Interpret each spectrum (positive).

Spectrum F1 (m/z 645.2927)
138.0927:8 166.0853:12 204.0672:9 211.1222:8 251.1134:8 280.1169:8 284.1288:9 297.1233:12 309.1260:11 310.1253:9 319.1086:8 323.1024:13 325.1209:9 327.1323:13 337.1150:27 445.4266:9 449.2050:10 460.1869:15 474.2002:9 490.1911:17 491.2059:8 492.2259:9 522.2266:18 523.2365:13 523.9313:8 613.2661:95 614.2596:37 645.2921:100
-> Best ion formula, uncertain: C35H41N4O8+. (p = 0.50). It comes off at 4.0 min.
Ranked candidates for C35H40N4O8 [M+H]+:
  C=CC1=C(C)C(Cc2[nH]c(C3c4[nH]c(Cc5[nH]c(C=O)c(C)c5CCO)c(C)c4C(=O)C3C(=O)OC)c(CCC(=O)O)c2C)NC1=O, p=0.22
  C=CC1=C(C)C(CC2=NC(=C3c4[nH]c(Cc5[nH]c(C=O)c(C)c5CCO)c(C)c4C(=O)C3C(=O)OC)C(CCC(=O)O)C2C)NC1=O, p=0.04
  not listed, p=0.74
Assigned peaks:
  645.2921 = C35H41N4O8+ precursor
  613.2661 = C34H37N4O7+ loss of CH4O
  491.2059 = C29H31O7+
  460.1869 = C26H26N3O5+
  337.1150 = C14H17N4O6+
  323.1024 = C18H15N2O4+
  319.1086 = C19H15N2O3+
  297.1233 = C17H17N2O3+
  284.1288 = C17H18NO3+
  211.1222 = C14H15N2+
  204.0672 = C11H10NO3+
  138.0927 = C8H12NO+

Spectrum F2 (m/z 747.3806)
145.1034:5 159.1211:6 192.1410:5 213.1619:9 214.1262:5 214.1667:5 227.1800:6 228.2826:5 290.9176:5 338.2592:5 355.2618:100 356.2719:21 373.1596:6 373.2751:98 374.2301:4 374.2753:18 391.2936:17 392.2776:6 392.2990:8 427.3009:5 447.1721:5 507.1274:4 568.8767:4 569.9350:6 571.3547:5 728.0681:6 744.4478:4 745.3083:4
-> C36H59O16+; most likely C36H58O16 as [M+H]+. No structure assigned. (p = 0.79). It comes off at 3.9 min.
Assigned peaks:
  447.1721 = C16H31O14+
  373.2751 = C24H37O3+
  373.1596 = C28H21O+
  355.2618 = C24H35O2+
  227.1800 = C17H23+

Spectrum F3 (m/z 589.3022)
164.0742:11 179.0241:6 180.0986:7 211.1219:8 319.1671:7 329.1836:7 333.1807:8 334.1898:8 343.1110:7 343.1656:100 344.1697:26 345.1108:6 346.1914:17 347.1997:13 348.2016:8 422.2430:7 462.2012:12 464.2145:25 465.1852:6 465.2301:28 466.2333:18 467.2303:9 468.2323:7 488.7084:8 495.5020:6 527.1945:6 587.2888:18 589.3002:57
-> C33H41N4O6+; most likely C33H40N4O6 as [M+H]+. No structure assigned. Likely class: Tetrapyrroles and derivatives. (p = 0.72). It comes off at 4.1 min.
Ranked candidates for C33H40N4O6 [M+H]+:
  C=CC1=C(C)C(CC2=NC(=Cc3[nH]c(CC4NC(=O)C(C)=C4CC)c(C)c3CCC(=O)O)C(CCC(=O)O)=C2C)NC1=O, p=0.47
  C=CC1=C(C)C(=O)NC1CC1=NC(=Cc2[nH]c(CC3NC(=O)C(CC)=C3C)c(C)c2CCC(=O)O)C(CCC(=O)O)=C1C, p=0.05
  not listed, p=0.48
Assigned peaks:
  589.3002 = C33H41N4O6+ precursor
  466.2333 = C26H32N3O5+
  464.2145 = C26H30N3O5+
  462.2012 = C26H28N3O5+
  422.2430 = C25H32N3O3+
  347.1997 = C24H27O2+
  346.1914 = C22H24N3O+
  343.1656 = C19H23N2O4+
  334.1898 = C21H24N3O+
  333.1807 = C18H25N2O4+
  211.1219 = C14H15N2+
  180.0986 = C5H14N3O4+

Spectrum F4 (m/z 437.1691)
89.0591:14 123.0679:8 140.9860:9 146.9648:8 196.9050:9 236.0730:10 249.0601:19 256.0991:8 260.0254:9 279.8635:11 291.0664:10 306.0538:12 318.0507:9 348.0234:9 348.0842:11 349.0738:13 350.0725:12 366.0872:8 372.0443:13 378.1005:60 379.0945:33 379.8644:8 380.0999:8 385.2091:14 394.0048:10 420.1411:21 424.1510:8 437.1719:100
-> Best ion formula, uncertain: C24H25N2O6+. A better scan would help confirm this. It comes off at 3.2 min.

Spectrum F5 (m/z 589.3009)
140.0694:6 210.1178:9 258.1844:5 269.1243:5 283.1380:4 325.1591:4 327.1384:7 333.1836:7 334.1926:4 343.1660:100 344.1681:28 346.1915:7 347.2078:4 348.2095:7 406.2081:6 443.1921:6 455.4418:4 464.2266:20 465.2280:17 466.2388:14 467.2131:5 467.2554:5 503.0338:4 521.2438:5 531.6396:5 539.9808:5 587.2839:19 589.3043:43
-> Best ion formula, uncertain: C33H41N4O6+. Likely class: Tetrapyrroles and derivatives. (p = 0.64). It comes off at 4.1 min.
Ranked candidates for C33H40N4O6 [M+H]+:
  C=CC1=C(C)C(CC2=NC(=Cc3[nH]c(CC4NC(=O)C(C)=C4CC)c(C)c3CCC(=O)O)C(CCC(=O)O)=C2C)NC1=O, p=0.48
  not listed, p=0.52
Assigned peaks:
  589.3043 = C33H41N4O6+ precursor
  466.2388 = C31H32NO3+
  465.2280 = C28H33O6+
  443.1921 = C22H27N4O6+
  348.2095 = C22H26N3O+
  347.2078 = C18H27N4O3+
  346.1915 = C22H24N3O+
  343.1660 = C19H23N2O4+
  334.1926 = C21H24N3O+
  327.1384 = C23H19O2+
  325.1591 = C24H21O+
  283.1380 = C12H19N4O4+
  269.1243 = C11H17N4O4+
  258.1844 = C17H24NO+

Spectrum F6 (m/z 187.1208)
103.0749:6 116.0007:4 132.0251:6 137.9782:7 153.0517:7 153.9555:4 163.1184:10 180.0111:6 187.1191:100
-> Ion formula C10H16N2Na+; adduct and structure open. Another ion of the same compound would help confirm this. It comes off at 4.1 min.

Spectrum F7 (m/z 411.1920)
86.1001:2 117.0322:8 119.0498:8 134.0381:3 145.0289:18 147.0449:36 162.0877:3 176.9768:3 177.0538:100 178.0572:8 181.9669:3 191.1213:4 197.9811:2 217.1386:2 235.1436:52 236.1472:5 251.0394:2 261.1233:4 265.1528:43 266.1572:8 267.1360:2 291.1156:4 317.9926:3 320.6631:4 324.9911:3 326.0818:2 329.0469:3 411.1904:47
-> [M+H]+ of C23H26N2O5, probably COc1cc(C=CC(=O)NCCCCNC(=O)C=Cc2ccc(O)cc2)ccc1O. Likely class: Cinnamic acids and derivatives. (p = 0.70). It comes off at 3.4 min.
Ranked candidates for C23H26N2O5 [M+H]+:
  COc1cc(C=CC(=O)NCCCCNC(=O)C=Cc2ccc(O)cc2)ccc1O, p=0.70
  Coumaroyl feruloylputrescine, COc1cc(C=CC(=O)N(CCCCN)C(=O)C=Cc2ccc(O)cc2)ccc1O, p=0.04
  not listed, p=0.26
Assigned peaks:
  411.1904 = C23H27N2O5+ precursor
  265.1528 = C14H21N2O3+
  261.1233 = C14H17N2O3+
  235.1436 = C13H19N2O2+ from *NCCCCNC(=O)C=Cc1ccc(O)cc1
  177.0538 = C10H9O3+ feruloyl acylium
  147.0449 = C9H7O2+ coumaroyl acylium
  145.0289 = C9H5O2+
  119.0498 = C8H7O+ from *C=Cc1ccc(O)cc1

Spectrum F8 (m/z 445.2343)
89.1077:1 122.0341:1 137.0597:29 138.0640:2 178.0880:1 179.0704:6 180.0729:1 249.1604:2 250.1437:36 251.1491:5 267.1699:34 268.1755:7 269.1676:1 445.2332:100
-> Tentatively JBIR-94, COc1cc(CCC(=O)NCCCCNC(=O)CCc2ccc(O)c(OC)c2)ccc1O (C24H32N2O6, [M+H]+). Likely class: Phenols. (p = 0.67). It comes off at 3.1 min.
Ranked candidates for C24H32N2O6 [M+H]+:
  JBIR-94, COc1cc(CCC(=O)NCCCCNC(=O)CCc2ccc(O)c(OC)c2)ccc1O, p=0.67
  not listed, p=0.33
Assigned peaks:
  445.2332 = C24H33N2O6+ precursor
  267.1699 = C14H23N2O3+
  250.1437 = C14H20NO3+
  249.1604 = C14H21N2O2+
  179.0704 = C10H11O3+
  137.0597 = C8H9O2+

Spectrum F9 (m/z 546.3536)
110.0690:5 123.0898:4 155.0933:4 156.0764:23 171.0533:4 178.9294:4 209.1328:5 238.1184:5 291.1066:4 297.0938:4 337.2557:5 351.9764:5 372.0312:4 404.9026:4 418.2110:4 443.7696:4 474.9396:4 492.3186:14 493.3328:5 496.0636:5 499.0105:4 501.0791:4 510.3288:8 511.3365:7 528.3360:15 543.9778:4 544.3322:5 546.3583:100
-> [M+H]+ of C30H47N3O6; a weak lead is His-CA, CC(CCC(=O)NC(Cc1cnc[nH]1)C(=O)O)C1CCC2C3C(O)CC4CC(O)CCC4(C)C3CC(O)C12C or something close to it. It comes off at 3.8 min.

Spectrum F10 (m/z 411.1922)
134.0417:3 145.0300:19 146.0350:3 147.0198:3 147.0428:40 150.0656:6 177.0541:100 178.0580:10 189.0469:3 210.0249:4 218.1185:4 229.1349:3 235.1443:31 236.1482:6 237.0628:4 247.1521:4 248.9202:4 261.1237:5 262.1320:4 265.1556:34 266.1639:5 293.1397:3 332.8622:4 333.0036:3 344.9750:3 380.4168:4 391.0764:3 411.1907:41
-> Tentatively COc1cc(C=CC(=O)NCCCCNC(=O)C=Cc2ccc(O)cc2)ccc1O (C23H26N2O5, [M+H]+). Likely class: Cinnamic acids and derivatives. (p = 0.68). It comes off at 3.4 min.
Ranked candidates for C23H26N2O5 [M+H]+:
  COc1cc(C=CC(=O)NCCCCNC(=O)C=Cc2ccc(O)cc2)ccc1O, p=0.68
  Coumaroyl feruloylputrescine, COc1cc(C=CC(=O)N(CCCCN)C(=O)C=Cc2ccc(O)cc2)ccc1O, p=0.04
  not listed, p=0.28
Assigned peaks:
  411.1907 = C23H27N2O5+ precursor
  265.1556 = C14H21N2O3+
  261.1237 = C14H17N2O3+
  235.1443 = C13H19N2O2+
  177.0541 = C10H9O3+

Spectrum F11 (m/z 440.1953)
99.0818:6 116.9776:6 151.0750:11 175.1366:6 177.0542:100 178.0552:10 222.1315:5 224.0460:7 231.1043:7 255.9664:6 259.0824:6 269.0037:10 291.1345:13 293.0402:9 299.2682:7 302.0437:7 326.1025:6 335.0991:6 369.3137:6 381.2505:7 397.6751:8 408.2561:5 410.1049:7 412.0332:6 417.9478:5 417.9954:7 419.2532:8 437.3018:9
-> Best ion formula, uncertain: C21H30NO9+. A better scan would help confirm this. (p = 0.71). It comes off at 4.1 min.
Assigned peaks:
  326.1025 = C18H16NO5+
  259.0824 = C11H15O7+
  177.0542 = C10H9O3+
  151.0750 = C9H11O2+
  99.0818 = C6H11O+

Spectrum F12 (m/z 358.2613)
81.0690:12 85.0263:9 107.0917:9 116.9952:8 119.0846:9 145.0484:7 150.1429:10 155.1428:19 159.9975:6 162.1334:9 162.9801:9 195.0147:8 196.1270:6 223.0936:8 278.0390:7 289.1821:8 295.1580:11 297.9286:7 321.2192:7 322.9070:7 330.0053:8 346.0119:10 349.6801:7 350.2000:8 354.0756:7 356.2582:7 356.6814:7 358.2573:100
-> Best ion formula, uncertain: C19H36NO5+. A better scan would help confirm this. It comes off at 4.1 min.

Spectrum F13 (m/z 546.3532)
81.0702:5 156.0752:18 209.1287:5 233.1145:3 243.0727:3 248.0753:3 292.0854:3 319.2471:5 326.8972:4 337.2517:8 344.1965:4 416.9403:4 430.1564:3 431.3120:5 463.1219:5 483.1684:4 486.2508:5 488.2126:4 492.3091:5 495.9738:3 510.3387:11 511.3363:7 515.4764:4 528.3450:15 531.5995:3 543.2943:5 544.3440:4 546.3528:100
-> Best ion formula, uncertain: C30H48N3O6+. It comes off at 3.7 min.

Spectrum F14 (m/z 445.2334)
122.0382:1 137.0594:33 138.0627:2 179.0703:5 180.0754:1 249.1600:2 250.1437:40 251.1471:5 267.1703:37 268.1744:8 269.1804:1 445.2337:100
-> Tentatively JBIR-94, COc1cc(CCC(=O)NCCCCNC(=O)CCc2ccc(O)c(OC)c2)ccc1O (C24H32N2O6, [M+H]+). Likely class: Phenols. (p = 0.67). It comes off at 3.1 min.
Ranked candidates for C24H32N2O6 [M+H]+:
  JBIR-94, COc1cc(CCC(=O)NCCCCNC(=O)CCc2ccc(O)c(OC)c2)ccc1O, p=0.67
  not listed, p=0.33
Assigned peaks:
  445.2337 = C24H33N2O6+ precursor
  267.1703 = C14H23N2O3+
  250.1437 = C14H20NO3+
  249.1600 = C14H21N2O2+
  179.0703 = C10H11O3+
  137.0594 = C8H9O2+

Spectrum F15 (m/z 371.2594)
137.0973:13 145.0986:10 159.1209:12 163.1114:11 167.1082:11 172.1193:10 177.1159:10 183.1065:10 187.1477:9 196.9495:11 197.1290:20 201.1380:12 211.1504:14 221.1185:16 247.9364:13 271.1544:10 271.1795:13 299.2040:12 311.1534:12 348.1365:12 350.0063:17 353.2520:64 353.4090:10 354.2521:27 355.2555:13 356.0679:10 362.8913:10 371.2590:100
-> Best ion formula, uncertain: C24H35O3+. It comes off at 3.6 min.

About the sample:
Source: Homo sapiens
MS platform: impact
Method: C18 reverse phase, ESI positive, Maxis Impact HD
Time: day 18
Clinical group: healthy
Extract: ethanol-water (9:1)
Material: feces
Data set: Malawi Legume Study
Accession: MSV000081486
